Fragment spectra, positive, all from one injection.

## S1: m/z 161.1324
{(79.055 3) (81.071 15) [C6H9+ (C6H8 lost)] (82.074 3) (83.085 1) [C6H11+ (C6H6 lost)] (93.072 3) (95.075 2) (99.042 3) (104.056 2) (105.069 24) [C8H9+ (C4H8 lost)] (106.068 3) (107.085 5) [C8H11+ (C4H6 lost)] (117.054 3) (119.086 30) [C9H11+ (C3H6 lost)] (125.097 2) (132.051 2) (133.102 5) (134.106 3) (142.069 2) (145.099 2) (155.073 1) (161.133 100) [C12H17+ (precursor)]}
Which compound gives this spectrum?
Ion formula C12H17+; adduct and structure open. A better scan would help confirm this. Estimated probability 0.98. Eluted at 6.5 min.

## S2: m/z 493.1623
{(134.059 2) (189.055 4) (201.051 2) [C10H10NaO3+] (203.071 3) (204.075 1) (227.031 2) [C11H8NaO4+] (229.086 2) [C14H13O3+] (233.080 2) [C13H13O4+] (245.118 9) [C15H17O3+] (246.122 5) (251.069 16) [C16H11O3+] (257.116 2) [C16H17O3+] (265.084 36) [C15H14NaO3+] (266.088 4) (267.063 2) [C14H12NaO4+] (267.096 7) (269.211 2) (271.103 2) (279.062 2) [C15H12NaO4+] (313.141 2) (315.088 2) (445.199 3) (490.187 2) (490.223 3) (490.348 9) (491.200 5) (491.342 3) (493.162 100) [C29H26NaO6+ (precursor)]}
Best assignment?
Best ion formula, uncertain: C29H26NaO6+. Estimated probability 0.58. Eluted at 6.7 min.

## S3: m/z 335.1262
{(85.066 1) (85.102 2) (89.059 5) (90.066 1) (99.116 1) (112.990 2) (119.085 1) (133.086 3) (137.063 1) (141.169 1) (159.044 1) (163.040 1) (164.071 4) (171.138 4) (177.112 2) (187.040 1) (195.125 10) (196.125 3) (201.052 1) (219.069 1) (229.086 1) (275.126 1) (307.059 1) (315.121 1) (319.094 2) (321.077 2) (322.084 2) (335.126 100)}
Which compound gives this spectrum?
Best ion formula, uncertain: C19H20NaO4+. Another ion of the same compound would help confirm this. Eluted at 6.7 min.

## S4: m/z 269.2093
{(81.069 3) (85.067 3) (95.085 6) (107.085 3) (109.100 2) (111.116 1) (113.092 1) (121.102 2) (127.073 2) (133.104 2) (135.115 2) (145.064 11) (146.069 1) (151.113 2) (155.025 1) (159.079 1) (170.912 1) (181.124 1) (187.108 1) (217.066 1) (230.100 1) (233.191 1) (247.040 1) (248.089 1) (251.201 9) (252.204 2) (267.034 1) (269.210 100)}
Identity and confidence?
Fragments with one fitting formula: 109.100 C8H13+, 107.085 C8H11+, 81.069 C6H9+. Eluted at 6.7 min.

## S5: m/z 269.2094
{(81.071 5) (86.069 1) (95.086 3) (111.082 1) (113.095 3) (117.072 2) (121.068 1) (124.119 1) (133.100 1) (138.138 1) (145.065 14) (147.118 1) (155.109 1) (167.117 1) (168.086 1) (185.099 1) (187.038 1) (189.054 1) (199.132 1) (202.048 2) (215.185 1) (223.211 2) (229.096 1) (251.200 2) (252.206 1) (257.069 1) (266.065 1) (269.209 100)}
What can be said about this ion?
Fragments with one fitting formula: 95.086 C7H11+. Eluted at 6.8 min.

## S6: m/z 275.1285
{(93.072 3) (107.082 2) (161.057 6) (162.060 3) (164.049 2) (171.114 2) (175.039 4) [C10H7O3+] (177.052 3) (189.062 2) (190.074 2) (191.035 5) (192.041 2) (202.025 2) (205.052 13) (217.050 26) [C12H9O4+ (C4H10 lost)] (217.083 2) (218.052 3) (218.100 3) (219.065 18) [C12H11O4+ (C4H8 lost)] (220.068 3) (229.085 5) [C14H13O3+ (C2H6O lost)] (233.082 2) (243.106 2) (245.081 5) [C14H13O4+ (C2H6 lost)] (264.070 3) (266.072 2) (273.081 4) (275.128 100) [C16H19O4+ (precursor)]}
Annotation?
Likely formula C16H18O4 ([M+H]+, ion C16H19O4+). Estimated probability 0.81. Eluted at 6.8 min.
Candidates for C16H18O4 [M+H]+, with the chance of each: Toddaculin, COc1cc2oc(=O)ccc2c(OC)c1CC=C(C)C (0.14); COc1cc2oc(C)cc(=O)c2c(O)c1CC=C(C)C (0.06); Coumurrayin, COc1cc(OC)c2ccc(=O)oc2c1CC=C(C)C (0.05); 6,7-dimethoxy-5-prenyl coumarin, COc1cc2oc(=O)ccc2c(CC=C(C)C)c1OC (0.03); something else (0.72)

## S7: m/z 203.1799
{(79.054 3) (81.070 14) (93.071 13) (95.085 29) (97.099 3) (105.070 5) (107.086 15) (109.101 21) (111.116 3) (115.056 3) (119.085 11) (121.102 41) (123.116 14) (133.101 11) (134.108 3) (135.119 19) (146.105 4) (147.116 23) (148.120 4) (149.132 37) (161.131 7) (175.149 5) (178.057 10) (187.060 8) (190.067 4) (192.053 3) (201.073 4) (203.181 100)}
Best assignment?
Precursor loses C2H4 to 175.149, C4H8 to 147.116. Fragments with one fitting formula: 149.132 C11H17+, 147.116 C11H15+, 133.101 C10H13+, 123.116 C9H15+, 119.085 C9H11+, 109.101 C8H13+, 107.086 C8H11+, 105.070 C8H9+, 95.085 C7H11+, 81.070 C6H9+, 79.054 C6H7+. Eluted at 6.8 min.

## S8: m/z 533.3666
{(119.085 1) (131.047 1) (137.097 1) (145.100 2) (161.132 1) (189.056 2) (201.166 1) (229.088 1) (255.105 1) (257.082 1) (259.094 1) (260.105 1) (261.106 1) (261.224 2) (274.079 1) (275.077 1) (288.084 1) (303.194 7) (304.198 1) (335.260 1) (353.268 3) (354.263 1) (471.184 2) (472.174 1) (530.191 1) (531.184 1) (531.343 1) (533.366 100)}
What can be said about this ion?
Best ion formula, uncertain: C26H54NaO9+. Another ion of the same compound would help confirm this. Eluted at 6.9 min.

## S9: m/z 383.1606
{(95.086 5) [C7H11+] (133.066 12) (134.060 100) [C8H8NO+] (135.065 14) (145.064 9) [C10H9O+] (146.101 5) (148.119 7) (152.070 24) [C8H10NO2+] (174.130 5) (179.086 5) (187.080 9) (215.034 9) [C12H7O4+] (218.117 68) [C13H16NO2+] (219.126 14) (229.085 10) [C14H13O3+] (232.095 9) (255.069 6) (257.079 16) [C15H13O4+] (271.099 11) [C19H13NO+•] (313.146 41) (314.152 5) (327.165 5) (363.266 6) (370.107 7) (379.057 5) (381.205 6) (381.276 6) (383.163 39) [C21H23N2O5+ (precursor)]}
What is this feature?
Best ion formula, uncertain: C21H23N2O5+. Estimated probability 0.63. Eluted at 7.1 min.
Candidates for C21H22N2O5 [M+H]+, with the chance of each: COc1ccc(C2=NN(C(=O)CCC(=O)O)C(c3ccc(OC)cc3)C2)cc1 (0.44); something else (0.56)

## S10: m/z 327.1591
{(155.086 8) [C12H11+] (159.042 4) (165.068 4) (173.062 4) (183.081 5) [C13H11O+] (197.095 3) [C14H13O+] (201.052 3) (203.035 4) (211.073 6) (213.054 3) [C13H9O3+] (215.072 3) (217.050 9) (218.053 3) (227.070 4) [C14H11O3+] (229.052 3) (239.070 28) [C15H11O3+ (C5H12O lost)] (240.070 4) (241.049 8) [C14H9O4+ (C6H14 lost)] (241.086 3) [C15H13O3+ (C5H10O lost)] (243.063 3) (243.099 9) (253.084 7) (255.066 8) [C15H11O4+ (C5H12 lost)] (259.094 11) (271.096 29) [C16H15O4+ (C4H8 lost)] (285.113 17) (297.111 22) [C18H17O4+ (C2H6 lost)] (327.159 100) [C20H23O4+ (precursor)]}
Annotation?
Likely formula C20H22O4 ([M+H]+, ion C20H23O4+). A better scan would help confirm this. Estimated probability 0.73. Eluted at 7.1 min.
Candidates for C20H22O4 [M+H]+, with the chance of each: Dentatin, C=CC(C)(C)c1c2c(c(OC)c3ccc(=O)oc13)C=CC(C)(C)O2 (0.22); C=CC(C)(C)c1c(OC)c2c(c3ccc(=O)oc13)OC(C)(C)C=C2 (0.10); Dehydrodieugenol, C=CCc1cc(OC)c(O)c(-c2cc(CC=C)cc(OC)c2O)c1 (0.08); C=CCc1cc(OC)c(O)c(-c2cc(CC=C)c(O)c(OC)c2)c1 (0.07); something else (0.53)

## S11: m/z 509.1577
{(147.117 3) [C11H15+] (181.087 2) (187.072 2) [C10H12NaO2+] (201.048 2) (243.100 5) [C13H16NaO3+] (244.059 3) (244.110 2) (251.068 7) [C14H12NaO3+] (265.084 46) [C15H14NaO3+] (266.085 3) (267.063 7) (269.080 2) [C16H13O4+] (272.059 5) (273.063 6) (281.080 12) [C17H13O4+] (282.083 3) (287.081 2) (299.089 4) [C15H16NaO5+] (300.088 2) (469.184 3) (506.155 2) (507.182 25) (509.159 100) [C29H26NaO7+ (precursor)]}
Identity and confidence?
Likely formula C29H26O7 ([M+Na]+, ion C29H26NaO7+). A better scan would help confirm this. Estimated probability 0.86. Eluted at 7.1 min.

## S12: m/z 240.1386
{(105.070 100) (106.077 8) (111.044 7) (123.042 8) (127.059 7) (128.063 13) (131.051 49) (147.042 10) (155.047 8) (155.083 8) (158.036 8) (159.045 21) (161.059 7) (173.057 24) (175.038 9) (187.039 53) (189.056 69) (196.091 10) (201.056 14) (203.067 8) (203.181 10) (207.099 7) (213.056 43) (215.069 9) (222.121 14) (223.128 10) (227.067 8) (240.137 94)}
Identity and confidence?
Ion formula C16H18NO+; adduct and structure open. A better scan would help confirm this. Much of the strong signal is not assigned to this ion. Eluted at 7.2 min.

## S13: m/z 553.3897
{(95.049 10) [C6H7O+] (107.086 9) [C8H11+] (119.086 10) [C9H11+] (121.101 9) [C9H13+] (133.101 13) [C10H13+] (135.117 14) [C10H15+] (145.101 14) [C11H13+] (147.119 11) (159.117 14) [C12H15+] (161.131 9) (171.115 9) (173.132 17) [C13H17+] (185.133 13) [C14H17+] (187.147 11) [C14H19+] (189.164 13) [C14H21+] (199.147 12) [C15H19+] (201.164 10) [C15H21+] (231.064 11) [C13H11O4+] (287.129 21) [C17H19O4+] (329.171 13) (415.302 9) (433.309 49) [C30H41O2+] (434.318 20) [C30H42O2+•] (451.323 39) (452.325 18) (535.381 12) (551.344 9) (553.389 100) [C35H53O5+ (precursor)]}
Which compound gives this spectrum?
Best ion formula, uncertain: C35H53O5+. Estimated probability 0.81. Eluted at 7.2 min.

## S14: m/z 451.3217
{(95.086 7) [C7H11+] (109.101 7) [C8H13+] (119.085 17) [C9H11+] (121.101 7) [C9H13+] (123.114 6) (133.102 9) (143.085 7) [C11H11+] (145.102 10) [C11H13+] (147.117 14) [C11H15+] (171.118 9) [C13H15+] (173.131 11) [C13H17+] (175.149 7) (185.132 8) [C14H17+] (187.149 9) [C14H19+] (189.165 12) (199.148 10) [C15H19+] (201.166 7) (209.133 8) [C16H17+] (223.149 6) (241.196 6) (295.244 8) (315.195 9) [C20H27O3+] (363.272 10) (393.280 7) (415.302 10) (433.311 52) [C30H41O2+ (H2O lost)] (434.319 16) [C30H42O2+•] (451.322 100) [C30H43O3+ (precursor)]}
What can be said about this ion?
Best ion formula, uncertain: C30H43O3+. Estimated probability 0.84. Eluted at 7.3 min.

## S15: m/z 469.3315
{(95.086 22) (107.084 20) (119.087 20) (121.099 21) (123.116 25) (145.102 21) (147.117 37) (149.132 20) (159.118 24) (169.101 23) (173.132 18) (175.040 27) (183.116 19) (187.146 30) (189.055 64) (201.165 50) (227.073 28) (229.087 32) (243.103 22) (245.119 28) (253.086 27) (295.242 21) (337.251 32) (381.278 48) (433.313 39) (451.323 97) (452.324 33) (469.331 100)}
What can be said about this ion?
Ion formula C30H45O4+; adduct and structure open. A better scan would help confirm this. Eluted at 7.3 min.

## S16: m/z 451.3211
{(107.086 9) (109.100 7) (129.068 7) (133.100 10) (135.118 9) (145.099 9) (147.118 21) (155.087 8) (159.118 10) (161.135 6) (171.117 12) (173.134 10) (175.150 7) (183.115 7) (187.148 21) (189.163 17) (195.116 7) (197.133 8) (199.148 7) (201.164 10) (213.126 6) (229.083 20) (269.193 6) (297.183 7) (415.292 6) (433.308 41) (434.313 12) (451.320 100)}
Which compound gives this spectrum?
Ion formula C30H43O3+; adduct and structure open. Eluted at 7.3 min.

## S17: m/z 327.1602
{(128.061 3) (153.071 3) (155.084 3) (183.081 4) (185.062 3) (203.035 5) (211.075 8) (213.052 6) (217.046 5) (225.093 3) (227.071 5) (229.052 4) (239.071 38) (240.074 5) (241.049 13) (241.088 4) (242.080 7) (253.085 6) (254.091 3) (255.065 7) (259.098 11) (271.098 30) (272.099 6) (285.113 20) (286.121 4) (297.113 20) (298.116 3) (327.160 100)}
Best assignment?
Best ion formula, uncertain: C20H23O4+. A better scan would help confirm this. Eluted at 7.3 min.

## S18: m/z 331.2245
{(81.031 95) [C3H6NaO+] (81.071 6) (109.104 5) (111.042 64) [C4H8NaO2+] (112.043 4) (121.102 5) [C9H13+] (163.149 11) [C12H19+] (169.084 9) [C7H14NaO3+] (203.181 6) (243.172 100) [C15H24NaO+ (C4H8O2 lost)] (244.177 10) (261.182 8) [C15H26NaO2+ (C4H6O lost)] (331.226 30) [C19H32NaO3+ (precursor)]}
What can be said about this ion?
Likely formula C19H32O3 ([M+Na]+, ion C19H32NaO3+). Estimated probability 0.70. Eluted at 7.3 min.
Candidates for C19H32O3 [M+Na]+, with the chance of each: CC1=CC2C(CC1OC(=O)C(C)C)C(C)CCC2C(C)(C)O (0.23); something else (0.77)

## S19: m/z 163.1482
{(79.054 3) [C6H7+ (C6H12 lost)] (81.070 32) [C6H9+ (C6H10 lost)] (83.085 2) [C6H11+ (C6H8 lost)] (93.071 6) (95.086 6) (107.086 52) [C8H11+ (C4H8 lost)] (108.088 3) (121.100 5) (135.120 3) (163.148 100) [C12H19+ (precursor)]}
Annotation?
Ion formula C12H19+; adduct and structure open. A better scan would help confirm this. Estimated probability 0.98. Eluted at 7.4 min.

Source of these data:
Source: Citrus sinensis
Mass spectrometer: maXis 4G
Preparation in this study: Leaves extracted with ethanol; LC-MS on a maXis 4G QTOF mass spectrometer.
Extract: ethanol
Method: maXis 4G LC-MS
Material: leaf
Data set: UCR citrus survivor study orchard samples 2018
